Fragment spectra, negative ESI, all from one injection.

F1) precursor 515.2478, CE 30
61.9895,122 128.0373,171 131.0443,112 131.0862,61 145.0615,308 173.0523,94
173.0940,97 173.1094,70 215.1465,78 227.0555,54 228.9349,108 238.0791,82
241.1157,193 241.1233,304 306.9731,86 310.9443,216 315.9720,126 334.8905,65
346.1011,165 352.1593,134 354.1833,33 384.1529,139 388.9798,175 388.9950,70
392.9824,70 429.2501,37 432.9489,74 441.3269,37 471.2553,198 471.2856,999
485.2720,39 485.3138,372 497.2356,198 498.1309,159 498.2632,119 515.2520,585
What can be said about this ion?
Unassigned. The spectrum may be mixed. Retention 378 s.

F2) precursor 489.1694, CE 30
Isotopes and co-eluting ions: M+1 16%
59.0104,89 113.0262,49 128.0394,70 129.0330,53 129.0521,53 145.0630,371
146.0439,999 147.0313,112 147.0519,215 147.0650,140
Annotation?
Tentative formulas, best first: C20H29N2O12- (87% of fragment height). Retention 382 s.

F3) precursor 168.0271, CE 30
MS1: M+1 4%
40.0186,110 41.9985,619(CNO-) 66.0099,212 72.0122,184 80.9661,313 98.0242,172(C4H4NO2- (loss of CH3NaO2))
100.0390,999 121.9414,336 149.9739,319 150.0164,106(C5H5NNaO3- (loss of H2O))
What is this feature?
Likely formula C5H9NO4 ([M+Na-2H]-, ion C5H7NNaO4-). Another ion of the same compound would help confirm this. Retention 382 s.

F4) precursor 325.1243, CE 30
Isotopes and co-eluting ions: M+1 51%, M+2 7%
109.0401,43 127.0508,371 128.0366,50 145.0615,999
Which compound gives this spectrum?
Losses from the precursor: C6H12O6 to 145.0615. Retention 384 s.

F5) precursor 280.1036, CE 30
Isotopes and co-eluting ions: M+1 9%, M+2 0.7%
42.0351,103(C2H4N-) 43.0206,37 44.9992,50(CHO2-) 58.0307,85(C2H4NO-) 59.0140,79(C2H3O2-) 60.0465,145(C2H6NO-)
61.9896,110 71.0192,94 72.9934,478(C2HO3-) 73.0290,88(C3H5O2-) 86.0267,86 91.0366,80
101.9303,75 114.0570,981(C5H8NO2-) 116.0350,40(C4H6NO3-) 119.9839,61 132.0668,686(C5H10NO3-) 134.0828,43(C5H12NO3-)
144.0660,90(C6H10NO3-) 145.0100,45 147.0283,825(C5H7O5-) 208.0851,999
What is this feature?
Ion formula C10H18NO8-; adduct and structure open. Retention 384 s.

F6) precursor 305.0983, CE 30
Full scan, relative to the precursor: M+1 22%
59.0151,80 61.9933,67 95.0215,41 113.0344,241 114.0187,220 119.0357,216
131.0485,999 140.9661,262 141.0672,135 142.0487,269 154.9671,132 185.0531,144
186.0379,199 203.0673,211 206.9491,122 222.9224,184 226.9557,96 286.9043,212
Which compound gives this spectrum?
By mass alone: 114.0187 C4H4NO3-, 59.0151 C2H3O2-. Tentative formulas, best first: C11H17N2O8- (66% of fragment height). Retention 385 s.

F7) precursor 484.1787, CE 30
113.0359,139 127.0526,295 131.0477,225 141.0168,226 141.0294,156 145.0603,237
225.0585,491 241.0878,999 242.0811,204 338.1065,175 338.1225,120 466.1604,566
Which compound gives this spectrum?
Losses from the precursor: C6H10O4 to 338.1225. By mass alone: 145.0603 C5H9N2O3-. Retention 385 s.

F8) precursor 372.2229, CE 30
145.0953,999 158.1301,579(C7H16N3O-) 372.2251,622(precursor)
Identity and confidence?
Likely formula C16H31N5O5 ([M-H]-, ion C16H30N5O5-). A better scan would help confirm this. Retention 387 s.
Chance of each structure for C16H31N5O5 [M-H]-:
  CC(NC(=O)C(N)C(C)C)C(=O)NCC(=O)NC(CCCCN)C(=O)O (in silico) (14%)
  none of these (86%)

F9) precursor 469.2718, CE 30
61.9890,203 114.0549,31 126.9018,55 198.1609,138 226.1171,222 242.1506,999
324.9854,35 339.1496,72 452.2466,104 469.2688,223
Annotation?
Losses from the precursor: NH3 to 452.2466. Tentative formulas, best first: C20H41N2O10- (88% of fragment height). Retention 388 s.

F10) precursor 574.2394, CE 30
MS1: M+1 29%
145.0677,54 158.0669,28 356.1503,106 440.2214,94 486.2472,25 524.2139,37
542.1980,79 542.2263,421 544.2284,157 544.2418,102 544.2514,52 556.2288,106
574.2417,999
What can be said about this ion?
Losses from the precursor: H2O to 556.2288, CH2O to 544.2284. Retention 389 s.

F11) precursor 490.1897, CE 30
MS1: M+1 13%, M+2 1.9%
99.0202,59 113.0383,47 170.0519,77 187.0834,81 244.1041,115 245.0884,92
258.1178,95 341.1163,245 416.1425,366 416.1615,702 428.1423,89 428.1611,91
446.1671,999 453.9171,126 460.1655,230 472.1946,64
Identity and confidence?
No confident match or formula. Retention 391 s.

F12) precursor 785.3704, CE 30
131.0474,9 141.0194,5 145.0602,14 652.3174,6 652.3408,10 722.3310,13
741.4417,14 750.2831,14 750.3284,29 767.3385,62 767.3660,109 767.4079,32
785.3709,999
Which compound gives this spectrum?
Losses from the precursor: H2O to 767.3660, H2O + NH3 to 750.3284. By mass alone: 145.0602 C5H9N2O3-. Retention 392 s.

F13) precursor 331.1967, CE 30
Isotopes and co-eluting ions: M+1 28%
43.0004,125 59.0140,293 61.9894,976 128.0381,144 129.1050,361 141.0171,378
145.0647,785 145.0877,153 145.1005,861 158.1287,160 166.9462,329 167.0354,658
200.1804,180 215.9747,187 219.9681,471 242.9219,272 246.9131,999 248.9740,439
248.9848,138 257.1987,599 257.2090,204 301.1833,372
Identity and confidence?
Losses from the precursor: C2H2O3 to 257.1987. By mass alone: 129.1050 C6H13N2O-, 59.0140 C2H3O2-. Retention 395 s.

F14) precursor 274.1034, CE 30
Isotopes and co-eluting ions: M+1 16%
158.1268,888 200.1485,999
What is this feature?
Ion formula C10H16N3O6-; adduct and structure open. A better scan would help confirm this. Some main peaks are unassigned, so the spectrum may be mixed. Retention 399 s.

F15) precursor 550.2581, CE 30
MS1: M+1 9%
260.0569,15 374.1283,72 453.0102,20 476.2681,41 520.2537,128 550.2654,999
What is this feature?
Tentative formulas, best first: C35H36NO5- (87% of fragment height). Retention 399 s.

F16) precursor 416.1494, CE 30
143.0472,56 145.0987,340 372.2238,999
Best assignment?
Ion formula probably C15H27O13-. The selected precursor is its M+1 isotope peak. The spectrum may be mixed. Retention 400 s.

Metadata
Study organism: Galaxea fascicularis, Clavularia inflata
Instrument: ABI Sciex 6600 TripleTOF
Study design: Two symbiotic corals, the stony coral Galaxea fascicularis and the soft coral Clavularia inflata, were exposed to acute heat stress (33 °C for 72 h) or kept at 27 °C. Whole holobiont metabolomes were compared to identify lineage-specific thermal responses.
Run details: material: whole coral holobiont; treatment: control (27 °C); method: HILIC, negative mode; time: 72 h
Dataset: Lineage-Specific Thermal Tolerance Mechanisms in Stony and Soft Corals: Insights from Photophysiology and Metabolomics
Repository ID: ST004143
